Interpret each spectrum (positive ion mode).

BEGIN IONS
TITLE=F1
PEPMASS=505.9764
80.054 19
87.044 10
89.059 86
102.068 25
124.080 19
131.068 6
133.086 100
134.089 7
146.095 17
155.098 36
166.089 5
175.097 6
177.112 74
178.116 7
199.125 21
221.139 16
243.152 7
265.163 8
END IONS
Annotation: Low-mass fragments fit 89.059 C4H9O2+, 87.044 C4H7O2+. RT = 3.8 min

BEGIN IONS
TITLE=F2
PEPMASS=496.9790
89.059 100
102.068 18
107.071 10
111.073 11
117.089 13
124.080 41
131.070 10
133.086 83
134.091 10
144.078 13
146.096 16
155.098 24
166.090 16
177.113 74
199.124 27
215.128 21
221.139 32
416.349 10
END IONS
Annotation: Low-mass fragments fit 146.096 C10H12N+, 131.070 C6H11O3+, 107.071 C4H11O3+, 89.059 C4H9O2+. RT = 3.8 min

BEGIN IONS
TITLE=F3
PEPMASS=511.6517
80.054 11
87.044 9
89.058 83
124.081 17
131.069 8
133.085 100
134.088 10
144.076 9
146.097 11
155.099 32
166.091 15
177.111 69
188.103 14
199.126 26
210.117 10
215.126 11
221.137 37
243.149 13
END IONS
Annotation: Low-mass fragments fit 146.097 C10H12N+, 144.076 C5H10N3O2+, 87.044 C4H7O2+. RT = 3.8 min

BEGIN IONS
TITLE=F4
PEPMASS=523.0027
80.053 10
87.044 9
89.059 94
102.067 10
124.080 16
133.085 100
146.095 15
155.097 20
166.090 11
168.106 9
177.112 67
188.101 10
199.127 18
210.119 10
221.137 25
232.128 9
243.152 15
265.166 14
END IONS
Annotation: Low-mass fragments fit 89.059 C4H9O2+, 87.044 C4H7O2+. RT = 3.8 min

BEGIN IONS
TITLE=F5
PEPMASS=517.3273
80.053 14
87.043 12 C4H7O2+
89.058 84
102.066 9
124.081 16
131.068 9
133.086 100
134.091 9
155.098 14
177.113 71
188.102 12
199.128 29
210.115 12
215.128 15 C11H19O4+
221.138 31
243.151 12
265.163 12
287.178 9 C15H28O3P+
END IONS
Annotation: Ion formula probably C27H50O7P+. This scan alone may not settle the call. RT = 3.8 min

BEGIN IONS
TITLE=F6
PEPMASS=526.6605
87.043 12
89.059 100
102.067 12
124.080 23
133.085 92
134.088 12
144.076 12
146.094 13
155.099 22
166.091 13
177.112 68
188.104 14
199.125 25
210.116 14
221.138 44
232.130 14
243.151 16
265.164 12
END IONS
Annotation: Low-mass fragments fit 89.059 C4H9O2+, 87.043 C4H7O2+. RT = 3.8 min

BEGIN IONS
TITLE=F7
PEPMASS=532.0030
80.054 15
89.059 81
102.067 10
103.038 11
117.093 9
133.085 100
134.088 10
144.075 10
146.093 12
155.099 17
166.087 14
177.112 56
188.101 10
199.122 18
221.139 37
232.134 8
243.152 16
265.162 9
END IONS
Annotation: Low-mass fragments fit 166.087 C9H12NO2+, 144.075 C5H10N3O2+, 103.038 C4H7O3+, 89.059 C4H9O2+. RT = 3.8 min

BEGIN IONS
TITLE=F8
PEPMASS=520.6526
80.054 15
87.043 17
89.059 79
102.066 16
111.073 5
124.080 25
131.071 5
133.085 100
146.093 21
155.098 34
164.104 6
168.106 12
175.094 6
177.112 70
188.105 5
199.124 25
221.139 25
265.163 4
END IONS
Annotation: Low-mass fragments fit 89.059 C4H9O2+, 87.043 C4H7O2+. RT = 3.8 min

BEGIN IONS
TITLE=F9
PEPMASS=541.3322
87.043 13
89.059 100 C4H9O2+
124.080 25
133.085 98
134.088 11
144.077 16
155.098 18
166.090 17
168.106 12
177.111 71
188.102 15
199.124 33
210.115 15
215.128 16 C11H19O4+
221.138 46 C10H21O5+
232.129 11
243.153 21
254.144 11
END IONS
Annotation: Ion formula probably C27H50NaO9+. This spectrum alone may not be enough to confirm it. RT = 3.8 min.
Ranked candidates for C27H50O9 [M+Na]+: CCCCCCCCC(CC(=O)O)OC(=O)CC(CCCCCCC)OC1OC(C)C(O)C(O)C1O (in silico), p=8%; CCCCCCCC(CC(=O)OC)OC(=O)CC(CCCCCCC)OC1OC(C)C(O)C(O)C1O (in silico), p=3%; not listed, p=89%

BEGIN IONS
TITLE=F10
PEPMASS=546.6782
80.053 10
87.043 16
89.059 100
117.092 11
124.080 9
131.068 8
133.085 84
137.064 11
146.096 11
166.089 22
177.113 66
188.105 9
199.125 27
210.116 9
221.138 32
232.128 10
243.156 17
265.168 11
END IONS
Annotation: Low-mass fragments fit 146.096 C10H12N+, 89.059 C4H9O2+, 87.043 C4H7O2+. RT = 3.8 min

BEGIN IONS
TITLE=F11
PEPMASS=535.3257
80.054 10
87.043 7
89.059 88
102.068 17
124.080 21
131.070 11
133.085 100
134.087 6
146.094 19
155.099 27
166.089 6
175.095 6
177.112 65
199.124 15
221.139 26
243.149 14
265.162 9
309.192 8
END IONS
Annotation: Low-mass fragments fit 89.059 C4H9O2+, 87.043 C4H7O2+. RT = 3.8 min

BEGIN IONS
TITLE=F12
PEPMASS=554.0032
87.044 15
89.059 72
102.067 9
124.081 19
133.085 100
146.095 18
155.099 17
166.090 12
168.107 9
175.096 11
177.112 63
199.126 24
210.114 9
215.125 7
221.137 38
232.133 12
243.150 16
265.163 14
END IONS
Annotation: Low-mass fragments fit 89.059 C4H9O2+, 87.044 C4H7O2+. RT = 3.8 min

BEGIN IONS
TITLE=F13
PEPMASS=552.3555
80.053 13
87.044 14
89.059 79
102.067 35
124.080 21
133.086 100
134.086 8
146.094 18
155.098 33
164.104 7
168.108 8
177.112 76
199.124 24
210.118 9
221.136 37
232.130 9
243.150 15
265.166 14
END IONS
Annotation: Low-mass fragments fit 89.059 C4H9O2+, 87.044 C4H7O2+. RT = 3.8 min

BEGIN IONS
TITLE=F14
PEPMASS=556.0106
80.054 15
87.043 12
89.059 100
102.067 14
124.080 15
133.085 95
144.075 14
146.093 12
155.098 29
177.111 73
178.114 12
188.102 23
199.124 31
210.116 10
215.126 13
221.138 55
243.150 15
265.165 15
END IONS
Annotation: Low-mass fragments fit 89.059 C4H9O2+, 87.043 C4H7O2+. RT = 3.8 min

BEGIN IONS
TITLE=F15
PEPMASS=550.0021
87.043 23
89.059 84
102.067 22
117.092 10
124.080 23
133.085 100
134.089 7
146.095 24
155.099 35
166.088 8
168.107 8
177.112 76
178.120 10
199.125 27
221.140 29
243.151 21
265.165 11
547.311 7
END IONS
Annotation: Low-mass fragments fit 89.059 C4H9O2+, 87.043 C4H7O2+. RT = 3.9 min

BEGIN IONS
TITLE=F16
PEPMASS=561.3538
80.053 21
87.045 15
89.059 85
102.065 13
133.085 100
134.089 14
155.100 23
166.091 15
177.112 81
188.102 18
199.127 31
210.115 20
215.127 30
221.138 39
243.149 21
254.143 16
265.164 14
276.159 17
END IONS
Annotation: Low-mass fragments fit 89.059 C4H9O2+, 87.045 C4H7O2+. RT = 3.9 min

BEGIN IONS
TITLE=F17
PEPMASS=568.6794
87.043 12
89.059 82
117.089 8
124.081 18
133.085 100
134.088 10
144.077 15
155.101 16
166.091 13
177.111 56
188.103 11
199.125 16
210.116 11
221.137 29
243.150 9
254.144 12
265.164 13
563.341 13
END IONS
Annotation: Low-mass fragments fit 89.059 C4H9O2+, 87.043 C4H7O2+. RT = 3.9 min

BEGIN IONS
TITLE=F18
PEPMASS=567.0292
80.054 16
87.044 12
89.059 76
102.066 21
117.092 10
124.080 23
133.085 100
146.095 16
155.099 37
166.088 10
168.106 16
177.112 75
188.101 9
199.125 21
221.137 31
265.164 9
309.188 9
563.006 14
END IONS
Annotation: Low-mass fragments fit 89.059 C4H9O2+, 87.044 C4H7O2+. RT = 3.9 min

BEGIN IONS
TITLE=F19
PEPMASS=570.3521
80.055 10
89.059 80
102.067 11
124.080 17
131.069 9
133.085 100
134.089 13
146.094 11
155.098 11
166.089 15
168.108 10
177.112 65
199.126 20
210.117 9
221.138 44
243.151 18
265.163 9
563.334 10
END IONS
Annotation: Low-mass fragments fit 89.059 C4H9O2+. RT = 3.9 min

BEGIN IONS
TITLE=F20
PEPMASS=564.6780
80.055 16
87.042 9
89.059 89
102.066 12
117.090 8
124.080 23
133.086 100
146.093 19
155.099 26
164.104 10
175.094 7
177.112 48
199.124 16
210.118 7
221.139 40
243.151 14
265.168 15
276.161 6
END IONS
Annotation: Low-mass fragments fit 89.059 C4H9O2+. RT = 3.9 min

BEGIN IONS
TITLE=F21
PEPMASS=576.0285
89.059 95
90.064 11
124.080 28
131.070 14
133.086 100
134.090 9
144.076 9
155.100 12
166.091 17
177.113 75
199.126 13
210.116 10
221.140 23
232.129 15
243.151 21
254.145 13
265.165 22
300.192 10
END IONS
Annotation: Low-mass fragments fit 144.076 C5H10N3O2+, 89.059 C4H9O2+. RT = 3.9 min

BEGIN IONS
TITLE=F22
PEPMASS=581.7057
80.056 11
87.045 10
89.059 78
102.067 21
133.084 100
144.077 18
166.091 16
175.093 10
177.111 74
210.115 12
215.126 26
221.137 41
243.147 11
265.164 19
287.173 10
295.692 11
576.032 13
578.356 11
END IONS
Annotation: Low-mass fragments fit 89.059 C4H9O2+, 87.045 C4H7O2+. RT = 3.9 min

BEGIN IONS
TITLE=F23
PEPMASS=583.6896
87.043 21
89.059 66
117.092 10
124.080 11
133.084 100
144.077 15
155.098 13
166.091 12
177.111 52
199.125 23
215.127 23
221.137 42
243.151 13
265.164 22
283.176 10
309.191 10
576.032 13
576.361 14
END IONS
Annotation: Low-mass fragments fit 117.092 C6H13O2+, 89.059 C4H9O2+, 87.043 C4H7O2+. RT = 3.9 min

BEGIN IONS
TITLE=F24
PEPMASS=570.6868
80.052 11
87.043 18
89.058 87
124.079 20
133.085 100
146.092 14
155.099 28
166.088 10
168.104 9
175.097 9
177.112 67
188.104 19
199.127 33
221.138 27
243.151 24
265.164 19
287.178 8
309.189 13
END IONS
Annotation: Low-mass fragments fit 146.092 C5H12N3O2+, 89.058 C4H9O2+, 87.043 C4H7O2+. RT = 3.9 min

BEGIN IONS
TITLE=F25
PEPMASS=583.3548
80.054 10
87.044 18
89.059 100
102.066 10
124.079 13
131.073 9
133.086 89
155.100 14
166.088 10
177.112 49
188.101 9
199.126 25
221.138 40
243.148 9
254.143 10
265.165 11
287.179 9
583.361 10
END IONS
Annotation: Low-mass fragments fit 89.059 C4H9O2+, 87.044 C4H7O2+. RT = 3.9 min

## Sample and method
Species: Homo sapiens
Mass spectrometer: maXis
Study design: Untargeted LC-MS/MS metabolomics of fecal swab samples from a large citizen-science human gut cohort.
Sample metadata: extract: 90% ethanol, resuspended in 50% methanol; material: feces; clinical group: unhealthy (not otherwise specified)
Dataset: AmericanGut3K dataset
Keywords: Fecal
